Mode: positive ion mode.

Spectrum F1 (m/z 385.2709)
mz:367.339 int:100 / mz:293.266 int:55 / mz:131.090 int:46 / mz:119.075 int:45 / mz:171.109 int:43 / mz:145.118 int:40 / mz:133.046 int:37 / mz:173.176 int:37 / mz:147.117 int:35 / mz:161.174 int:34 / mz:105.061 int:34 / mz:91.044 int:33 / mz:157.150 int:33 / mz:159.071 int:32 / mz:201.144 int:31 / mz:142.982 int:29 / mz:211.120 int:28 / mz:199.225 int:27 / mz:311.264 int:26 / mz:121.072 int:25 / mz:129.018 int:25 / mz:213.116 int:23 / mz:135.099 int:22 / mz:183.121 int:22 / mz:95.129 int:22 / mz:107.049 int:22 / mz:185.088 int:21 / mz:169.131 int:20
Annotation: Ion formula C25H37O3+; adduct and structure open. A better scan would help confirm this. Much of the strong signal is not assigned to this ion. It comes off at 39.5 min.

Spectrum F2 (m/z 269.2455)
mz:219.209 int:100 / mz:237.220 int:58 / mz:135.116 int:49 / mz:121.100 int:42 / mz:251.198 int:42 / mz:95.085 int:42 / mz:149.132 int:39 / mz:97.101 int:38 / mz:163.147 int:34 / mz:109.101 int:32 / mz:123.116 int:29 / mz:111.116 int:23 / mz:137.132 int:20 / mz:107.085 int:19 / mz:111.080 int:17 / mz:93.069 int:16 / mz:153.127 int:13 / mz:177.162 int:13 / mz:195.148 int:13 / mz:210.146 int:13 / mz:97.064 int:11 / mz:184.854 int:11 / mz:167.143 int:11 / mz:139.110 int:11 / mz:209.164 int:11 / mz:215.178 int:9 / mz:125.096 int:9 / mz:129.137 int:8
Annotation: Mass differences fit CH4O to 237.220. Main product ions: 237.220 C16H29O+, 219.209 C16H27+, 135.116 C10H15+. Ion formula C17H33O2+; adduct and structure open. It comes off at 37.7 min.

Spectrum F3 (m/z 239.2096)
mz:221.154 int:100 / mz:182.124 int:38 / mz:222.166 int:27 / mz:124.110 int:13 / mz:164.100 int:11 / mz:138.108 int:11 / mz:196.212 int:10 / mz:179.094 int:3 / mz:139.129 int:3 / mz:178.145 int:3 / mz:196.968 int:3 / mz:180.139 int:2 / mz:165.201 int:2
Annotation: Ion formula C14H27N2O+; adduct and structure open. A better scan would help confirm this. Much of the strong signal is not assigned to this ion. It comes off at 39.6 min.

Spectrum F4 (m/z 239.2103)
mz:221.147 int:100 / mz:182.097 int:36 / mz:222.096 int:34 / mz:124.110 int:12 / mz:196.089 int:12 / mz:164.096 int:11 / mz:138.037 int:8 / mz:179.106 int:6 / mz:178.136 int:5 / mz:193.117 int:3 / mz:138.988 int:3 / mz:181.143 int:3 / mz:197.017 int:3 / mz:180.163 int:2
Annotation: Ion formula C14H27N2O+; adduct and structure open. A better scan would help confirm this. Much of the strong signal is not assigned to this ion. It comes off at 37.9 min.

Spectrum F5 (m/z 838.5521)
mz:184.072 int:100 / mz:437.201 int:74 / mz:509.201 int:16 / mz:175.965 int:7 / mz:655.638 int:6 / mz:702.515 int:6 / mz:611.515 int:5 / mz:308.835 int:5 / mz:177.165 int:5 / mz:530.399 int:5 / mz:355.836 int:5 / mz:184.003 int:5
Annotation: C46H81NO10P+; most likely C46H81NO10P as [M]+. No structure assigned. Likely class: Glycerophospholipids. It comes off at 39.3 min.

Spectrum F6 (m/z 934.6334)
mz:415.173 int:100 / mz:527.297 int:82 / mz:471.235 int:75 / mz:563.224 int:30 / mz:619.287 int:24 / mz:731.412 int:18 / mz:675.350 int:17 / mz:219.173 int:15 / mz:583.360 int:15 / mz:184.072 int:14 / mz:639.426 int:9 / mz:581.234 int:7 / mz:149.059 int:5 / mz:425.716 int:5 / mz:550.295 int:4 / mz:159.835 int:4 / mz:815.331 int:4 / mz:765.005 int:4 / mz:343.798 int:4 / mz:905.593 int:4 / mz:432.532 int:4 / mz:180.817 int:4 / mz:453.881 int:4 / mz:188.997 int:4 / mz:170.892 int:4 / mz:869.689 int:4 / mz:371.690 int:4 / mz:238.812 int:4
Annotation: Fragments: 527.297 C31H43O7+, 471.235 C27H35O7+, 415.173 C23H27O7+. Tentatively CC(C)(C)c1cc(CCC(=O)OCC(CO)(COC(=O)CCc2cc(C(C)(C)C)c(O)c(C(C)(C)C)c2)COC(=O)CCc2cc(C(C)(C)C)c(O)c(C(C)(C)C)c2)cc(C(C)(C)C)c1O (C56H84O10, [M+NH4]+). It comes off at 39.4 min.
Chance of each structure for C56H84O10 [M+NH4]+: 0.68 CC(C)(C)c1cc(CCC(=O)OCC(CO)(COC(=O)CCc2cc(C(C)(C)C)c(O)c(C(C)(C)C)c2)COC(=O)CCc2cc(C(C)(C)C)c(O)c(C(C)(C)C)c2)cc(C(C)(C)C)c1O; 0.32 something else

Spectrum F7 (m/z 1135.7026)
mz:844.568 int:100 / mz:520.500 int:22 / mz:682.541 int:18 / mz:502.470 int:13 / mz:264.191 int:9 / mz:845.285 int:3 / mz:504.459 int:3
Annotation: C57H103N2O20+; most likely C57H104N2O21 as [M+H-H2O]+. No structure assigned. A better scan would help confirm this. It comes off at 37.7 min.
Chance of each structure for C57H104N2O21 [M+H-H2O]+: 0.21 GM3 d18:1/16:0, CCCCCCCCCCCCCC=CC(O)C(COC1OC(CO)C(OC2OC(CO)C(O)C(OC3(C(=O)O)CC(O)C(NC(C)=O)C(C(O)C(O)CO)O3)C2O)C(O)C1O)NC(=O)CCCCCCCCCCCCCCC; 0.79 something else

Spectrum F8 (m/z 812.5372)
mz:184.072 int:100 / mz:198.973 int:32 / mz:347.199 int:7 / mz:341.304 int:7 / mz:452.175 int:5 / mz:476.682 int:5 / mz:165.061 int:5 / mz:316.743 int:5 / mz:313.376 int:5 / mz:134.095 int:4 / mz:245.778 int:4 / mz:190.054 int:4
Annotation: Peaks explained: 347.199 C24H27O2+, 184.072 C5H15NO4P+. C44H79NO10P+; most likely C44H78NO10P as [M+H]+. No structure assigned. It comes off at 39.3 min.

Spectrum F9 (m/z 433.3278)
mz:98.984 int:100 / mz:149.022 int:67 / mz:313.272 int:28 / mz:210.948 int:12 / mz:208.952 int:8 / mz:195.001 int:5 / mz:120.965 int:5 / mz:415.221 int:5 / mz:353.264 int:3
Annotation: Fragment formulas: 313.272 C19H37O3+, 149.022 C8H5O3+. Ion formula probably C27H45O4+. It comes off at 39.0 min.

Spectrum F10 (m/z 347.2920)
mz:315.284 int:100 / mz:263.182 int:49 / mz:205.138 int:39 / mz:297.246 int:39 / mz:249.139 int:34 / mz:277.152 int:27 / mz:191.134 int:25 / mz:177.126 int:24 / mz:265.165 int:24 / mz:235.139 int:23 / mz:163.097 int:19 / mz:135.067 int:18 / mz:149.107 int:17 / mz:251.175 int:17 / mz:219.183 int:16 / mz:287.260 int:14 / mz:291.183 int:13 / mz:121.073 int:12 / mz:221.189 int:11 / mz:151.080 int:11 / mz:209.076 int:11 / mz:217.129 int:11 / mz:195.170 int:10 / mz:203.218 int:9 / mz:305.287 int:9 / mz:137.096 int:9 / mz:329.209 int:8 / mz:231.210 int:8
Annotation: Ion formula C23H39O2+; adduct and structure open. A better scan would help confirm this. Much of the strong signal is not assigned to this ion. It comes off at 37.7 min.

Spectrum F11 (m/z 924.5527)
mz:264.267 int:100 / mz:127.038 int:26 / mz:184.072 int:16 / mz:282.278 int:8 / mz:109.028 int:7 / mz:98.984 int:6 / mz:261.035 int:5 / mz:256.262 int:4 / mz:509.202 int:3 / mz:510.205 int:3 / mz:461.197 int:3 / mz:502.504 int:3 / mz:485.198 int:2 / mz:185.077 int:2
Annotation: Small ions: 127.038 C6H7O3+, 109.028 C6H5O2+. It comes off at 36.9 min.

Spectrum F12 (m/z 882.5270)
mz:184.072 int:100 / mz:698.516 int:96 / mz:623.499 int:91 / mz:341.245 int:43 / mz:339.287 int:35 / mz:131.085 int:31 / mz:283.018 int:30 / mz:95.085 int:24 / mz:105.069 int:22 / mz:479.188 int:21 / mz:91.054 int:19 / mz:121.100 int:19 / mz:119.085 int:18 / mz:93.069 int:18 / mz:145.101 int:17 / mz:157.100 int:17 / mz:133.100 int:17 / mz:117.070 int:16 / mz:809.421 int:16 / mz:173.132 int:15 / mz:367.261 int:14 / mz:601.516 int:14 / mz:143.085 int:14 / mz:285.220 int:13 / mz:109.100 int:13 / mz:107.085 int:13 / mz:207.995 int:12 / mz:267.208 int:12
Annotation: Small ions: 131.085 C10H11+, 121.100 C9H13+, 105.069 C8H9+, 95.085 C7H11+, 91.054 C7H7+. It comes off at 38.7 min.

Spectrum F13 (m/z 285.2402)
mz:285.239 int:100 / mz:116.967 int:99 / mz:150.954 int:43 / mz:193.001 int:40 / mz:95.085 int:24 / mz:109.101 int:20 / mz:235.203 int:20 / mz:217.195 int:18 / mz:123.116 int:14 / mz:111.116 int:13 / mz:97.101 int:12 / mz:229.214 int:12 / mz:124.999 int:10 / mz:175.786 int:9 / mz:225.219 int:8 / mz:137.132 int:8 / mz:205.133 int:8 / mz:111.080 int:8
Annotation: Main product ions: 123.116 C9H15+, 111.116 C8H15+, 109.101 C8H13+, 95.085 C7H11+. Ion formula probably C17H33O3+. It comes off at 37.7 min.

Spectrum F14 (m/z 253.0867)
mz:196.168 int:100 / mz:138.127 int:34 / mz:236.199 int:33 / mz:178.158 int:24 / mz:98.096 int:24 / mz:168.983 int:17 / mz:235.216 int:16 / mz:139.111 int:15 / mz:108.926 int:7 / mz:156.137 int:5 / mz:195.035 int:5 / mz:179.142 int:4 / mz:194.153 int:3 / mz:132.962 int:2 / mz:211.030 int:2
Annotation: Small ions: 139.111 C9H15O+, 98.096 C6H12N+. It comes off at 39.6 min.

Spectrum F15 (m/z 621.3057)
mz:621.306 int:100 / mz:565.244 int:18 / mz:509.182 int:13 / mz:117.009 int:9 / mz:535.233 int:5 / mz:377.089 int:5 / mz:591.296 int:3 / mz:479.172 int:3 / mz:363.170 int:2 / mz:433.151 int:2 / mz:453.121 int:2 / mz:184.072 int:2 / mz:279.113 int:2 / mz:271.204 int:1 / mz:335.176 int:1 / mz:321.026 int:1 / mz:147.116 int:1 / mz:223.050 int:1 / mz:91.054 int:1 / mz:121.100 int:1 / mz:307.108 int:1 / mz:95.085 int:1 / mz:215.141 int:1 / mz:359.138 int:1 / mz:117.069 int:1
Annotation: Mass differences fit CH2O to 591.296, C4H8 to 565.244. Ion formula probably C33H51O7P2+. The call may need more than this one scan. It comes off at 37.9 min.

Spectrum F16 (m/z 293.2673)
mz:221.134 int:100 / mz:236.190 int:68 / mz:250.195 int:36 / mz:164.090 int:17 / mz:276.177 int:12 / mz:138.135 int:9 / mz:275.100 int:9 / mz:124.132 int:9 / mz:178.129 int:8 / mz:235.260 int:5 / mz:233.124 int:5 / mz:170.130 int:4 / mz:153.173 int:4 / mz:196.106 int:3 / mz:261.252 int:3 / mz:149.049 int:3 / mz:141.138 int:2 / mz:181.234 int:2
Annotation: Ion formula C17H33N4+; adduct and structure open. A better scan would help confirm this. Much of the strong signal is not assigned to this ion. It comes off at 39.7 min.

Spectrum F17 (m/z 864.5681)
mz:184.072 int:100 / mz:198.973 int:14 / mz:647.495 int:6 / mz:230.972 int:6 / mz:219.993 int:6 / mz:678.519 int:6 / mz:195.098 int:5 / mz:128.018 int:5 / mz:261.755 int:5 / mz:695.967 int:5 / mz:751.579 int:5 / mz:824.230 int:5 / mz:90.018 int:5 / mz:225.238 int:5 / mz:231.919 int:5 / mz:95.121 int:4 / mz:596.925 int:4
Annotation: C48H83NO10P+; most likely C48H82NO10P as [M+H]+. No structure assigned. It comes off at 38.3 min.

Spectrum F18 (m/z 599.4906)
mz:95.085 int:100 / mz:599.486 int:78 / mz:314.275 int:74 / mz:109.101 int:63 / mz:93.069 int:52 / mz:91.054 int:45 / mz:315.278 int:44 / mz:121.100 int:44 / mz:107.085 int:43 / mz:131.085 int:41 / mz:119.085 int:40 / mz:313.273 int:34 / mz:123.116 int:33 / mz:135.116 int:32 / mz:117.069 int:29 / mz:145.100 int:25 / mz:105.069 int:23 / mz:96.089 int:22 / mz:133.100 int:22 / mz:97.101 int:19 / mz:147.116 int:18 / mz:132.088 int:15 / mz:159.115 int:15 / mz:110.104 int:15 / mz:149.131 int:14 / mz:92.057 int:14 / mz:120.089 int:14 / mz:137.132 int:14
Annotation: Small ions: 121.100 C9H13+, 109.101 C8H13+, 95.085 C7H11+, 93.069 C7H9+, 91.054 C7H7+. It comes off at 38.8 min.

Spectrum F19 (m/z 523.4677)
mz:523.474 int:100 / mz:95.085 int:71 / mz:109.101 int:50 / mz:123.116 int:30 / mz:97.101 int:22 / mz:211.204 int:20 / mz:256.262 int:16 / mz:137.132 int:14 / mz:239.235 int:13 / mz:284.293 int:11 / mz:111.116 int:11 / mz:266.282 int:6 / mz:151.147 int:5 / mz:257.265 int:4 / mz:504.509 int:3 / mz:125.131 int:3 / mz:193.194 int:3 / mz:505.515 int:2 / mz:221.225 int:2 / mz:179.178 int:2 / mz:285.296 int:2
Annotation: Ranked ion formulas (unconfirmed): C33H63O4+ 0.80. The first would be C33H62O4 as [M+H]+. Assuming C33H63O4+: assigned ions: 211.204 C14H27O+, 137.132 C10H17+, 123.116 C9H15+, 109.101 C8H13+, 97.101 C7H13+, 95.085 C7H11+. It comes off at 39.9 min.

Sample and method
Organism: Mus musculus
This injection: material: lung; method: LC-MS/MS lipidomics, HSS T3 column, Velos Orbitrap, positive mode; strain: C57BL/6J
Dataset: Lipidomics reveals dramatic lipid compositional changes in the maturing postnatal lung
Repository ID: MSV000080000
